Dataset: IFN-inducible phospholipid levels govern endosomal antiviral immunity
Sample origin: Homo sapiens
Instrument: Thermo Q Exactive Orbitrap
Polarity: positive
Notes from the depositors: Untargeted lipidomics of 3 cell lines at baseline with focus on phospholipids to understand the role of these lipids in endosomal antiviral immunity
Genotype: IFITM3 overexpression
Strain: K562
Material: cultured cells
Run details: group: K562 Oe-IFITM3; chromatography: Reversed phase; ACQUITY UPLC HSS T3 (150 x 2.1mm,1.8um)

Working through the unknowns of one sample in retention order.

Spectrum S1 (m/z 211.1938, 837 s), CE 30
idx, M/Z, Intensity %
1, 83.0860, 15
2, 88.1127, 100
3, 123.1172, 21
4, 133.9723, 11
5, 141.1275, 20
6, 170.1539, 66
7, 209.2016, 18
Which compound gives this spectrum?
Low-mass fragments fit 88.1127 C5H14N+.

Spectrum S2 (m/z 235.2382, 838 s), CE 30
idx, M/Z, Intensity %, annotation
1, 76.0765, 2, 
2, 118.0863, 3, 
3, 118.1229, 100, C6H16NO+ (C6H15NO lost)
4, 119.1263, 7, 
5, 128.9536, 3, 
6, 132.1384, 11, C7H18NO+ (C5H13NO lost)
Best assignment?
Best ion formula, uncertain: C12H31N2O2+. The call may need more than this one scan.

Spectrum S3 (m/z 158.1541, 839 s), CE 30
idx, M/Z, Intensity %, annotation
1, 58.0661, 41, C3H8N+ (C6H12O lost)
2, 59.0500, 8, C3H7O+ (C6H13N lost)
3, 70.0659, 32, C4H8N+ (C5H12O lost)
4, 71.0863, 24, C5H11+ (C4H9NO lost)
5, 72.0815, 22, C4H10N+ (C5H10O lost)
6, 82.0658, 9, C5H8N+ (C4H12O lost)
7, 86.0970, 12, C5H12N+ (C4H8O lost)
8, 96.0813, 100, C6H10N+ (C3H10O lost)
9, 97.0846, 8, 
10, 98.0969, 11, C6H12N+ (C3H8O lost)
11, 98.9849, 12, 
12, 100.1126, 14, C6H14N+ (C3H6O lost)
13, 101.0601, 7, 
14, 116.1438, 11, C7H18N+ (C2H2O lost)
15, 118.1229, 43, C6H16NO+ (C3H4 lost)
16, 127.1119, 8, C8H15O+ (CH5N lost)
17, 131.1182, 7, 
18, 138.1281, 15, 
19, 155.1542, 89, 
20, 156.1384, 45, 
21, 156.1577, 20, 
22, 158.1539, 19, C9H20NO+ precursor
What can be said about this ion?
C9H20NO+; most likely C9H19NO as [M+H]+. No structure assigned.

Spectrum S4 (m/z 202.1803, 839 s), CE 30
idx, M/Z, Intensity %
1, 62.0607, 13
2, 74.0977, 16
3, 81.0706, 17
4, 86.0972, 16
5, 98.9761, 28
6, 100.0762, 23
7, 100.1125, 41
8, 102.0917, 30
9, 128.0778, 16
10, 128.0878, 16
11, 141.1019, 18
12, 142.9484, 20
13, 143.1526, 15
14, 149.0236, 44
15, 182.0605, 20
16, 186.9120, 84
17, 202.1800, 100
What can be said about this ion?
Best ion formula, uncertain: C11H24NO2+.

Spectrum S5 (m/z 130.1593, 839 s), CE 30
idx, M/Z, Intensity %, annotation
1, 56.0504, 4, 
2, 58.0660, 25, C3H8N+ (C5H12 lost)
3, 70.0659, 6, 
4, 72.0815, 64, C4H10N+ (C4H10 lost)
5, 73.0894, 4, 
6, 86.0970, 96, C5H12N+ (C3H8 lost)
7, 88.0763, 4, 
8, 88.1127, 65, C5H14N+ (C3H6 lost)
9, 89.1159, 4, 
10, 90.0919, 100, 
11, 99.0809, 4, 
12, 100.1125, 11, C6H14N+ (C2H6 lost)
13, 114.1280, 8, C7H16N+ (CH4 lost)
14, 115.1358, 9, 
15, 127.1231, 14, 
16, 128.1072, 3, 
17, 128.1269, 3, 
18, 130.1591, 41, C8H20N+ precursor
Which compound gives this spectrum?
Ion formula C8H20N+; adduct and structure open.
Possible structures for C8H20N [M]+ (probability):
  diethyl-methyl-propylazanium, CCC[N+](C)(CC)CC, p=6%
  Tetraethylammonium, CC[N+](CC)(CC)CC, p=4%
  none of these, p=90%

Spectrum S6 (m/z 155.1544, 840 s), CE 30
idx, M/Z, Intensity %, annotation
1, 55.0552, 2, 
2, 56.0504, 3, C3H6N+ (C6H13N lost)
3, 57.0707, 3, C4H9+ (C5H10N2 lost)
4, 58.0660, 21, C3H8N+ (C6H11N lost)
5, 70.0660, 14, C4H8N+ (C5H11N lost)
6, 71.0863, 20, C5H11+ (C4H8N2 lost)
7, 72.0815, 12, C4H10N+ (C5H9N lost)
8, 73.0769, 4, C3H9N2+ (C6H10 lost)
9, 82.0658, 8, C5H8N+ (C4H11N lost)
10, 84.0814, 5, C5H10N+ (C4H9N lost)
11, 86.0971, 11, C5H12N+ (C4H7N lost)
12, 96.0813, 45, C6H10N+ (C3H9N lost)
13, 97.0846, 3, 
14, 98.0969, 7, C6H12N+ (C3H7N lost)
15, 109.1016, 4, C8H13+ (CH6N2 lost)
16, 114.0918, 6, 
17, 116.1437, 4, C7H18N+ (C2HN lost)
18, 124.0997, 3, 
19, 127.1117, 3, 
20, 138.1277, 15, C9H16N+ (NH3 lost)
21, 153.1387, 57, 
22, 155.1543, 100, C9H19N2+ precursor
What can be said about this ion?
Ion formula C9H19N2+; adduct and structure open.

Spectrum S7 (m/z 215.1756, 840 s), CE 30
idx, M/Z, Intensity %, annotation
1, 88.1127, 38, C5H14N+ (C6H9NO2 lost)
2, 114.0918, 97, C6H12NO+ (C5H11NO lost)
3, 155.1179, 62, C8H15N2O+ (C3H8O lost)
4, 186.2182, 40, 
5, 215.1761, 100, C11H23N2O2+ precursor
What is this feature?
C11H23N2O2+; most likely C11H22N2O2 as [M+H]+. No structure assigned.

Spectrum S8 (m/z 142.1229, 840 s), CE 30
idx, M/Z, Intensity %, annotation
1, 56.0504, 6, C3H6N+ (C5H10O lost)
2, 57.0707, 3, 
3, 58.0661, 35, C3H8N+ (C5H8O lost)
4, 60.0817, 14, C3H10N+ (C5H6O lost)
5, 61.0293, 8, 
6, 70.0660, 3, 
7, 72.0816, 12, C4H10N+ (C4H6O lost)
8, 84.0815, 10, C5H10N+ (C3H6O lost)
9, 86.0972, 2, 
10, 102.0918, 6, C5H12NO+ (C3H4 lost)
11, 102.1282, 100, 
12, 103.1316, 7, 
13, 113.0966, 3, 
14, 121.9665, 3, 
15, 124.1122, 3, 
16, 139.1230, 5, 
17, 142.1230, 11, C8H16NO+ precursor
Best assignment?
C8H16NO+; most likely C8H15NO as [M+H]+. No structure assigned.

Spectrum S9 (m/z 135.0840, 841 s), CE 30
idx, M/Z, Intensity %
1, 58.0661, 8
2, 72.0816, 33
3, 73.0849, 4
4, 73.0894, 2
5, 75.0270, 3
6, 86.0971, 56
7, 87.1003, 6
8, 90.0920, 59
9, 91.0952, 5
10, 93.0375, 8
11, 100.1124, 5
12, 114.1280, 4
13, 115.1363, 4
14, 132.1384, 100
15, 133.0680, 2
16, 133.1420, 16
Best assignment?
No confident match or formula.

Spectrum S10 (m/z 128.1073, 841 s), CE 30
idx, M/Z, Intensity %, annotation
1, 56.0504, 16, C3H6N+ (C4H8O lost)
2, 58.0660, 64, C3H8N+ (C4H6O lost)
3, 70.0659, 19, C4H8N+ (C3H6O lost)
4, 72.0815, 4, 
5, 84.0814, 5, C5H10N+ (C2H4O lost)
6, 86.0971, 6, C5H12N+ (C2H2O lost)
7, 88.0762, 4, C4H10NO+ (C3H4 lost)
8, 88.1127, 100, 
9, 89.1159, 4, 
10, 99.0810, 9, C6H11O+ (CH3N lost)
11, 110.0969, 4, C7H12N+ (H2O lost)
12, 125.1075, 5, 
13, 128.1072, 8, C7H14NO+ precursor
Annotation?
C7H14NO+; most likely C7H13NO as [M+H]+. No structure assigned.

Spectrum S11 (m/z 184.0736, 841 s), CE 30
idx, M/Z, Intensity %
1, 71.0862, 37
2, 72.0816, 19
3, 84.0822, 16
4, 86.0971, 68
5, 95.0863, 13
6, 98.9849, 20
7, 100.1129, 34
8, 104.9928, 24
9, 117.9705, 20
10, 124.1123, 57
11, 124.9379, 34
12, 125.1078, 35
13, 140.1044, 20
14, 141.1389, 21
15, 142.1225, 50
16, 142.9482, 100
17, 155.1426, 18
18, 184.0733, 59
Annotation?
Mass differences fit H3PO4 to 86.0971. Low-mass fragments fit 100.1129 C6H14N+, 86.0971 C5H12N+, 71.0862 C5H11+. The spectrum may be mixed.

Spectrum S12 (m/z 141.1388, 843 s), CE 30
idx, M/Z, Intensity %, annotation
1, 56.0504, 7, C3H6N+ (C5H11N lost)
2, 57.0708, 3, 
3, 58.0660, 31, C3H8N+ (C5H9N lost)
4, 60.0817, 12, C3H10N+ (C5H7N lost)
5, 61.0292, 3, 
6, 70.0659, 4, C4H8N+ (C4H9N lost)
7, 72.0816, 13, C4H10N+ (C4H7N lost)
8, 84.0815, 8, C5H10N+ (C3H7N lost)
9, 86.0973, 2, 
10, 102.0919, 3, 
11, 102.1282, 100, C6H16N+ (C2HN lost)
12, 103.1313, 2, 
13, 113.0963, 3, 
14, 124.1121, 3, 
15, 138.1279, 2, 
16, 139.1229, 13, 
17, 141.1386, 67, C8H17N2+ precursor
What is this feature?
C8H17N2+; most likely C8H16N2 as [M+H]+. No structure assigned.

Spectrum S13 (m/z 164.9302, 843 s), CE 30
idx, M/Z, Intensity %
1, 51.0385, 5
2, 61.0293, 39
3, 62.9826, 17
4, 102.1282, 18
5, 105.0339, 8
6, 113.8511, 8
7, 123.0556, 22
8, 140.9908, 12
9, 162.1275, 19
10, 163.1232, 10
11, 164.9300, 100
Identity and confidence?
No confident match or formula.

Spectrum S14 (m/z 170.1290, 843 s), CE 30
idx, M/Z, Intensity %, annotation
1, 70.0659, 6, C4H8N+ (C4H8N2O lost)
2, 71.0864, 5, C5H11+ (C3H5N3O lost)
3, 72.0452, 16, C3H6NO+ (C5H10N2 lost)
4, 72.0815, 10, C4H10N+ (C4H6N2O lost)
5, 81.0707, 5, C6H9+ (C2H7N3O lost)
6, 83.0862, 26, C6H11+ (C2H5N3O lost)
7, 84.0813, 8, C5H10N+ (C3H6N2O lost)
8, 86.0971, 15, C5H12N+ (C3H4N2O lost)
9, 89.0716, 20, C3H9N2O+ (C5H7N lost)
10, 100.1128, 10, C6H14N+ (C2H2N2O lost)
11, 109.1016, 4, 
12, 110.0967, 19, C7H12N+ (CH4N2O lost)
13, 111.0921, 62, C6H11N2+ (C2H5NO lost)
14, 112.1125, 6, C7H14N+ (CH2N2O lost)
15, 123.1171, 78, 
16, 124.1203, 8, 
17, 128.1073, 6, C7H14NO+ (CH2N2 lost)
18, 128.9536, 11, 
19, 141.1274, 100, 
20, 142.1307, 11, 
21, 167.1547, 5, 
22, 170.1294, 8, C8H16N3O+ precursor
Identity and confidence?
Best ion formula, uncertain: C8H16N3O+. The spectrum may be mixed.

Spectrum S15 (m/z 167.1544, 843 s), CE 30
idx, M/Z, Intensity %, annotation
1, 62.9826, 10, 
2, 70.0658, 12, C4H8N+ (C6H11N lost)
3, 71.0863, 14, C5H11+ (C5H8N2 lost)
4, 72.0452, 6, 
5, 72.0814, 19, C4H10N+ (C6H9N lost)
6, 83.0862, 25, C6H11+ (C4H8N2 lost)
7, 84.0814, 13, C5H10N+ (C5H9N lost)
8, 86.0970, 30, C5H12N+ (C5H7N lost)
9, 100.1127, 16, C6H14N+ (C4H5N lost)
10, 110.0968, 21, C7H12N+ (C3H7N lost)
11, 111.0920, 66, C6H11N2+ (C4H8 lost)
12, 112.0756, 6, 
13, 112.1121, 6, C7H14N+ (C3H5N lost)
14, 123.1169, 85, C9H15+ (CH4N2 lost)
15, 125.1073, 7, C7H13N2+ (C3H6 lost)
16, 126.0917, 7, 
17, 127.1231, 9, C7H15N2+ (C3H4 lost)
18, 128.1073, 12, 
19, 128.9538, 24, 
20, 141.1273, 100, 
21, 164.9302, 38, 
22, 167.1541, 31, C10H19N2+ precursor
What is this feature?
Ion formula C10H19N2+; adduct and structure open. This scan alone may not settle the call.

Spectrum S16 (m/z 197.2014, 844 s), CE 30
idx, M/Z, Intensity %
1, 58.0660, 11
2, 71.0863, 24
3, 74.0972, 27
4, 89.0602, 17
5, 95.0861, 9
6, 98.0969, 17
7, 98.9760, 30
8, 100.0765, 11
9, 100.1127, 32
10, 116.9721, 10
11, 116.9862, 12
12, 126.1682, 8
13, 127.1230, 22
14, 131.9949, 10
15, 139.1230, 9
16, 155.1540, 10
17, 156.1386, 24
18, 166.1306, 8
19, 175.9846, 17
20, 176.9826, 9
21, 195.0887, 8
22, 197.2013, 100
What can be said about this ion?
Best ion formula, uncertain: C12H25N2+.

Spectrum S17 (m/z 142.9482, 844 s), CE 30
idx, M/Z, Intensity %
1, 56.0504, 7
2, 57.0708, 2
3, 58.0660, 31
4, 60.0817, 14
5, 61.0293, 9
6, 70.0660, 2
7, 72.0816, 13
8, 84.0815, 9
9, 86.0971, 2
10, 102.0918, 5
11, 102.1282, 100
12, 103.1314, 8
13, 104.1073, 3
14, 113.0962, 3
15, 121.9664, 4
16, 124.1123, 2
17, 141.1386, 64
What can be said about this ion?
No annotation.

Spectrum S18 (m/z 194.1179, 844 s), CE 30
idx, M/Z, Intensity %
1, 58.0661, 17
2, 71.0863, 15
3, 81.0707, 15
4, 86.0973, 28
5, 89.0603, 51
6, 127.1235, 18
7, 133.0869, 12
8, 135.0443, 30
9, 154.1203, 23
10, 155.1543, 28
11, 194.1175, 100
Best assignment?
Mass differences fit C3H9N to 135.0443. Low-mass fragments fit 89.0603 C4H9O2+, 86.0973 C5H12N+.

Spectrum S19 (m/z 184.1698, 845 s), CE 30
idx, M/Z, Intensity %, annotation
1, 58.0660, 20, C3H8N+ (C8H14O lost)
2, 60.0022, 18, 
3, 71.0862, 21, C5H11+ (C6H11NO lost)
4, 72.0814, 22, C4H10N+ (C7H12O lost)
5, 84.0815, 26, C5H10N+ (C6H12O lost)
6, 86.0971, 85, C5H12N+ (C6H10O lost)
7, 98.0970, 25, C6H12N+ (C5H10O lost)
8, 98.9848, 29, 
9, 100.0885, 19, 
10, 100.1126, 48, C6H14N+ (C5H8O lost)
11, 104.9929, 31, 
12, 117.9702, 18, 
13, 123.0552, 17, 
14, 123.0805, 21, 
15, 123.1171, 17, C9H15+ (C2H7NO lost)
16, 124.1122, 55, C8H14N+ (C3H8O lost)
17, 124.9376, 40, 
18, 124.9997, 24, 
19, 125.1076, 37, 
20, 142.1227, 51, C8H16NO+ (C3H6 lost)
21, 142.9478, 74, 
22, 184.1696, 100, C11H22NO+ precursor
Annotation?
C11H22NO+; most likely C11H21NO as [M+H]+. No structure assigned. The spectrum may be mixed.
Possible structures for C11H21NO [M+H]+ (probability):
  1-piperidin-1-ylhexan-1-one, CCCCCC(=O)N1CCCCC1, p=10%
  C=CCCCNC(=O)C(C)C(C)C (in silico), p=5%
  none of these, p=85%

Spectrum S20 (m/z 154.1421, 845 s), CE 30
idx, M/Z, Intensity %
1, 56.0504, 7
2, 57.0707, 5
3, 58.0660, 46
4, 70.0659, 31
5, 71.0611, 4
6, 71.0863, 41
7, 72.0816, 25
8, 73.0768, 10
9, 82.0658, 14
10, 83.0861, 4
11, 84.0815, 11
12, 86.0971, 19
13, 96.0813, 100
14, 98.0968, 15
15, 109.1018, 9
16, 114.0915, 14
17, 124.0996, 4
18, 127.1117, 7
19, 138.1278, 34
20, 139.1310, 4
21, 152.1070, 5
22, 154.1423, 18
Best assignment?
Ion formula C9H17N2+; adduct and structure open. What was isolated is the M+1 isotope of that ion. The spectrum may be mixed.

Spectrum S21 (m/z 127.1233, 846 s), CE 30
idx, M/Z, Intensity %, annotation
1, 56.0504, 16, C3H6N+ (C4H9N lost)
2, 58.0660, 78, C3H8N+ (C4H7N lost)
3, 59.0695, 3, 
4, 70.0659, 20, C4H8N+ (C3H7N lost)
5, 72.0816, 4, C4H10N+ (C3H5N lost)
6, 84.0815, 5, C5H10N+ (C2H5N lost)
7, 86.0971, 5, C5H12N+ (C2H3N lost)
8, 88.0763, 3, 
9, 88.1127, 93, C5H14N+ (C2HN lost)
10, 99.0810, 10, 
11, 110.0968, 6, C7H12N+ (NH3 lost)
12, 124.1122, 9, 
13, 125.0713, 4, 
14, 125.1076, 11, 
15, 127.1231, 100, C7H15N2+ precursor
Annotation?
C7H15N2+; most likely C7H14N2 as [M+H]+. No structure assigned.

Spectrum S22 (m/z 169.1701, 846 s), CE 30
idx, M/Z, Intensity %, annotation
1, 70.0659, 8, C4H8N+ (C6H13N lost)
2, 71.0863, 4, C5H11+ (C5H10N2 lost)
3, 72.0452, 16, 
4, 72.0815, 11, C4H10N+ (C6H11N lost)
5, 81.0705, 4, C6H9+ (C4H12N2 lost)
6, 83.0862, 32, C6H11+ (C4H10N2 lost)
7, 84.0814, 11, C5H10N+ (C5H11N lost)
8, 86.0970, 12, C5H12N+ (C5H9N lost)
9, 89.0715, 22, 
10, 100.1124, 6, C6H14N+ (C4H7N lost)
11, 110.0968, 21, C7H12N+ (C3H9N lost)
12, 111.0921, 72, C6H11N2+ (C4H10 lost)
13, 112.0953, 5, 
14, 112.1124, 9, C7H14N+ (C3H7N lost)
15, 123.1170, 85, C9H15+ (CH6N2 lost)
16, 124.1203, 9, 
17, 128.1071, 6, 
18, 128.9536, 7, 
19, 141.1273, 100, 
20, 142.1307, 9, 
21, 167.1541, 13, 
22, 169.1698, 38, C10H21N2+ precursor
Identity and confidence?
Best ion formula, uncertain: C10H21N2+.
